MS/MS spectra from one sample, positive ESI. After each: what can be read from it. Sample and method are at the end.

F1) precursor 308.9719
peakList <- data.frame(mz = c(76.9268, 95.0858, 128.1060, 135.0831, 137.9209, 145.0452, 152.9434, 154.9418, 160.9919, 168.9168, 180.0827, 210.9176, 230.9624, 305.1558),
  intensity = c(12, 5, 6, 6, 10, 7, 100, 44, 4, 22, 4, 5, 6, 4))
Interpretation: Likely inorganic or metal-containing ion. Retention time: 3.2 min.

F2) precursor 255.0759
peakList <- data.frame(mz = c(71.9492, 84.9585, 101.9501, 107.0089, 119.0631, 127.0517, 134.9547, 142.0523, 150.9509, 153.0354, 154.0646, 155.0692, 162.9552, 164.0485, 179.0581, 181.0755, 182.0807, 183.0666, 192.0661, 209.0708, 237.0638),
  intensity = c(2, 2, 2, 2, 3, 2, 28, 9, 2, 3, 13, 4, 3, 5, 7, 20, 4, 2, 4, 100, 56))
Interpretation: Likely formula C14H10N2O3 ([M+H]+, ion C14H11N2O3+). This scan alone may not settle the call. Retention time: 3.5 min.
Fragment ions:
209.0708 C13H9N2O+
181.0755 C12H9N2+
154.0646 C11H8N+

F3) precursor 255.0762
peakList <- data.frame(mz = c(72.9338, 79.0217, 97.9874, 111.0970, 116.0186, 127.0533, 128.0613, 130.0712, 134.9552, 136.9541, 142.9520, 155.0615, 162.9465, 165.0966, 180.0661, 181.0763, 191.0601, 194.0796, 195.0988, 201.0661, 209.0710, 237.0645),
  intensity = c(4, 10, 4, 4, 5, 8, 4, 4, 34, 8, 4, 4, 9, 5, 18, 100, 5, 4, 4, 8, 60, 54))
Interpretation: Likely formula C14H10N2O3 ([M+H]+, ion C14H11N2O3+). This scan alone may not settle the call. Retention time: 3.7 min.
Fragment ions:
237.0645 C14H9N2O2+
209.0710 C13H9N2O+
201.0661 C11H9N2O2+
191.0601 C13H7N2+
181.0763 C12H9N2+
127.0533 C10H7+

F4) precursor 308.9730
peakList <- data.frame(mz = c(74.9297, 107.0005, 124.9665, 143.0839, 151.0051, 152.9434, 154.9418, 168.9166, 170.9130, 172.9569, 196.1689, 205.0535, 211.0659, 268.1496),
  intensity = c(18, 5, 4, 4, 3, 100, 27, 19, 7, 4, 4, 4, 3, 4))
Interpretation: Likely inorganic or metal-containing ion. Retention time: 3.7 min.

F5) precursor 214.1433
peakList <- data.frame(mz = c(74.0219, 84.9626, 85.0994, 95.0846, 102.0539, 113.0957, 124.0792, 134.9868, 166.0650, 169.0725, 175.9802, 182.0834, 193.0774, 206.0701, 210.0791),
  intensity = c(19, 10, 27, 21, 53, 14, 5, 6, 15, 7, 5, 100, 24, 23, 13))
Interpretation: The ion is C11H20NO3+. Some main peaks are unassigned, so the spectrum may be mixed. Retention time: 3.8 min.

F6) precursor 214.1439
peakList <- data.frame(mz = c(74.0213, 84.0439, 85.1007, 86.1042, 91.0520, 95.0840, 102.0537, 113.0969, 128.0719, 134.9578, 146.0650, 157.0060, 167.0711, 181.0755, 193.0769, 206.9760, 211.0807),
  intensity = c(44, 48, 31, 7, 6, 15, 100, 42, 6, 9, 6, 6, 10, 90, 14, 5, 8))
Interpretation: The ion is C11H20NO3+. Retention time: 3.9 min.

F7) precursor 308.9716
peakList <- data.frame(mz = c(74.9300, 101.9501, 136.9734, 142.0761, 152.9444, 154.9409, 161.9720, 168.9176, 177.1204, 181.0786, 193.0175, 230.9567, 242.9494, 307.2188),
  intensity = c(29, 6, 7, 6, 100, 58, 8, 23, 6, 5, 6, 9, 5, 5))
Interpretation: Likely inorganic or metal-containing ion. Retention time: 4.1 min.

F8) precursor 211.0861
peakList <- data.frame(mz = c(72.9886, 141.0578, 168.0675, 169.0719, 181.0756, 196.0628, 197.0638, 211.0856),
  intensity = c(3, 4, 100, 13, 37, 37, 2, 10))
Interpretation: Likely Pyocyanin, C[n+]1c2ccccc2nc2c([O-])cccc21 (C13H10N2O, [M+H]+). Retention time: 4.1 min.
Fragment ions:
211.0856 precursor
196.0628 C12H8N2O+•
181.0756 C12H9N2+
168.0675 C11H8N2+•
Structure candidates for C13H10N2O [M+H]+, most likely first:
Pyocyanin, C[n+]1c2ccccc2nc2c([O-])cccc21 (0.85)
not listed (0.15)

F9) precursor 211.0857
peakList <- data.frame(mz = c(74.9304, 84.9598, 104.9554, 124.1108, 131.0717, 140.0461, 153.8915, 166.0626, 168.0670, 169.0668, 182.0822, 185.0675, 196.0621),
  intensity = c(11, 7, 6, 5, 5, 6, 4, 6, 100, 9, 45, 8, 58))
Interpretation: Likely Pyocyanin, C[n+]1c2ccccc2nc2c([O-])cccc21 (C13H10N2O, [M+H]+). This scan alone may not settle the call. Retention time: 4.1 min.
Fragment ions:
196.0621 C12H8N2O+•
168.0670 C11H8N2+•
Structure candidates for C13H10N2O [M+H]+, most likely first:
Pyocyanin, C[n+]1c2ccccc2nc2c([O-])cccc21 (0.83)
not listed (0.17)

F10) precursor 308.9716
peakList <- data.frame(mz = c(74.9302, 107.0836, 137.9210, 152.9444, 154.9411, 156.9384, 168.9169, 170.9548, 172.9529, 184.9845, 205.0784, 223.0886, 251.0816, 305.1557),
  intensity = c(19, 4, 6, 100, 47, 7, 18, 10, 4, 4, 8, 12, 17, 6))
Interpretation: Likely inorganic or metal-containing ion. Retention time: 4.2 min.

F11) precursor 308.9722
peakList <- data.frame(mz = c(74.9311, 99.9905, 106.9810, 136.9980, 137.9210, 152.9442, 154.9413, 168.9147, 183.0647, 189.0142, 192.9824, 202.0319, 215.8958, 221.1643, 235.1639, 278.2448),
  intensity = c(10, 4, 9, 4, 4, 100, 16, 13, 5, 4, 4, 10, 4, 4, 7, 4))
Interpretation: Likely inorganic or metal-containing ion. Retention time: 4.7 min.

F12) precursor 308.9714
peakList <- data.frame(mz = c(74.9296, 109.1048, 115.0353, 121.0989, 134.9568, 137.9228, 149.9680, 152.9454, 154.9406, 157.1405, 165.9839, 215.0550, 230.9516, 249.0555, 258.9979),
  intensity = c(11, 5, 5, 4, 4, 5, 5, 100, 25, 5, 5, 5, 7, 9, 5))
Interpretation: Likely inorganic or metal-containing ion. Retention time: 4.8 min.

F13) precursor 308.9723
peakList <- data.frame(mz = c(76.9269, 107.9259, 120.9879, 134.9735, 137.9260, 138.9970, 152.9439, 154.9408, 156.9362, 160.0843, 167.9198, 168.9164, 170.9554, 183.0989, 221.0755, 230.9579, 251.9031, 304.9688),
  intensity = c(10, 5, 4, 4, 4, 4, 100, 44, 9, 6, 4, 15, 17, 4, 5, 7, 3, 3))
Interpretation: Likely inorganic or metal-containing ion. Retention time: 4.8 min.

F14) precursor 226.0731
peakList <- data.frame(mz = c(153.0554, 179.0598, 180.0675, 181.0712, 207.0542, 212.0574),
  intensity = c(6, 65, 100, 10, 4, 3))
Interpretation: Likely calcium adduct ion: CaC6H18O6+. This scan alone may not settle the call. Retention time: 4.9 min.

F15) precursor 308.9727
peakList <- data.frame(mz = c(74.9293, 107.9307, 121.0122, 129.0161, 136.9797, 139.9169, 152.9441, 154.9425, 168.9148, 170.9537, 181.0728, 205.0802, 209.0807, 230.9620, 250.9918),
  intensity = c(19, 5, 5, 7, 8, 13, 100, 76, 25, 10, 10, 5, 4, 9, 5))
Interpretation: Likely inorganic or metal-containing ion. Retention time: 4.9 min.

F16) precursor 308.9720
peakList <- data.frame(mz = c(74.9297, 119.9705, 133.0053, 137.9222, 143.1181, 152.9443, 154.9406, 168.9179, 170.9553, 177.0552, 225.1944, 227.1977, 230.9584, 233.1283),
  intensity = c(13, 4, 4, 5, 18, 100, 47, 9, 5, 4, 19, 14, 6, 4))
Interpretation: Likely inorganic or metal-containing ion. Retention time: 5.0 min.

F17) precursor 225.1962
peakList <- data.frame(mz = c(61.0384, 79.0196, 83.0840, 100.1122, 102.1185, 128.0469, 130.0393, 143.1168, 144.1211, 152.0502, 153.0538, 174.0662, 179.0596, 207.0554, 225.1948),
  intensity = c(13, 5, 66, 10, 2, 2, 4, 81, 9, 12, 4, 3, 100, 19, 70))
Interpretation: Tentative composition C13H25N2O+. Some main peaks are unassigned, so the spectrum may be mixed. Retention time: 5.0 min.

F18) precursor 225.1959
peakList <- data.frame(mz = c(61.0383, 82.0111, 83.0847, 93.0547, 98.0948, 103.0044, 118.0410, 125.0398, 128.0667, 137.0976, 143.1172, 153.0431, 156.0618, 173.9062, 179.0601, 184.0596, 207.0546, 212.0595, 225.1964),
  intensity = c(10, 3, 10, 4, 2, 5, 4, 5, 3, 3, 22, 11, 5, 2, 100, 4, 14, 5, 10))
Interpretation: Tentative composition C13H25N2O+. Some main peaks are unassigned, so the spectrum may be mixed. Retention time: 5.0 min.

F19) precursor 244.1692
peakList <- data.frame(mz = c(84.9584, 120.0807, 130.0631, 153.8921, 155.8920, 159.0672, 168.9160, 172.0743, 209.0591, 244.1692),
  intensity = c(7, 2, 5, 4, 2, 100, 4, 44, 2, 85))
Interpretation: Likely formula C16H21NO ([M+H]+, ion C16H22NO+). Likely class: Quinolines and derivatives. This scan alone may not settle the call. Retention time: 5.4 min.
Fragment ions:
244.1692 precursor
159.0672 C10H9NO+•
Structure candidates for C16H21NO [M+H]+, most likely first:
HHQ, CCCCCCCc1cc(=O)c2ccccc2[nH]1 (0.44)
2-(5-methylhexyl)-1H-quinolin-4-one, CC(C)CCCCc1cc(=O)c2ccccc2[nH]1 (0.03)
not listed (0.53)

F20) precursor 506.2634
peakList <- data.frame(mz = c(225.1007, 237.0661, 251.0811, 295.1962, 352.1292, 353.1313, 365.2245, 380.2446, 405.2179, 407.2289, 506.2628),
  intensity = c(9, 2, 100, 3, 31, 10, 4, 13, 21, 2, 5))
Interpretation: Tentative composition C29H36N3O5+. Retention time: 5.4 min.
Fragment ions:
506.2628 precursor
405.2179 C25H29N2O3+
380.2446 C24H32N2O2+•
365.2245 C28H29+
352.1292 C19H18N3O4+
251.0811 C15H11N2O2+

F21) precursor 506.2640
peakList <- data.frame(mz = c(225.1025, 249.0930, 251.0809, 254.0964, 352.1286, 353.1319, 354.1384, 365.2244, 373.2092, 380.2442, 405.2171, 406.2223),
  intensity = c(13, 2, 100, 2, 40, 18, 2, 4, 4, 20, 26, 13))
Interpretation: Tentative composition C29H36N3O5+. Retention time: 5.5 min.
Fragment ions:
405.2171 C25H29N2O3+
380.2442 C24H32N2O2+•
352.1286 C19H18N3O4+
251.0809 C15H11N2O2+
225.1025 C14H13N2O+

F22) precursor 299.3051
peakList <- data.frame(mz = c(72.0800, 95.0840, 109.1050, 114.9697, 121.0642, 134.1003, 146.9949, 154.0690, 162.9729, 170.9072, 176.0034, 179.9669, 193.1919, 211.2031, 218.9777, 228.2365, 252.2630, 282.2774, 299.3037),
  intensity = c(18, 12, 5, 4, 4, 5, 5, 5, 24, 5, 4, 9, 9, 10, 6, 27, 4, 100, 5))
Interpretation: [M+H]+ of C18H38N2O; a weak lead is N-(4-aminobutyl)tetradecanamide, CCCCCCCCCCCCCC(=O)NCCCCN or something close to it. Retention time: 5.6 min.
Fragment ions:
299.3037 precursor
282.2774 C18H36NO+
72.0800 C4H10N+
Structure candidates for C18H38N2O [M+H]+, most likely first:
N-(4-aminobutyl)tetradecanamide, CCCCCCCCCCCCCC(=O)NCCCCN (0.13)
not listed (0.87)

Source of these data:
Mass spectrometer: impact
Run type: standard
Material: Pseudomonas aeruginosa secondary metabolite standards (PA mix)
Project: Porcine Gastric Mucin Impacts Pseudomonas aeruginosa Chemotype
Tags: mucin, porcine gastric mucin, artificial sputum medium, ASM
